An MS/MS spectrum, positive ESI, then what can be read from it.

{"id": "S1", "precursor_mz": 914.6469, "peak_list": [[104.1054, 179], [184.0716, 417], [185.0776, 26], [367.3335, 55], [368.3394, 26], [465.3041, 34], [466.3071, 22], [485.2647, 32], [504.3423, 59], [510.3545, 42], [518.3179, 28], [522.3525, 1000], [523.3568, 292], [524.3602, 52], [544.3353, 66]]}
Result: Best ion formula, uncertain: C50H93NO11P+. Confidence 0.54. tR 6.1 min.
Fragment ions: 104.1054: C5H14NO+ | 184.0716: C5H15NO4P+ | 367.3335: C27H43+ | 504.3423: C26H51NO6P+ | 522.3525: C26H53NO7P+ | 544.3353: C28H51NO7P+

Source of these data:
Source given for the study: animalia
Mass spectrometer: maXis
Preparation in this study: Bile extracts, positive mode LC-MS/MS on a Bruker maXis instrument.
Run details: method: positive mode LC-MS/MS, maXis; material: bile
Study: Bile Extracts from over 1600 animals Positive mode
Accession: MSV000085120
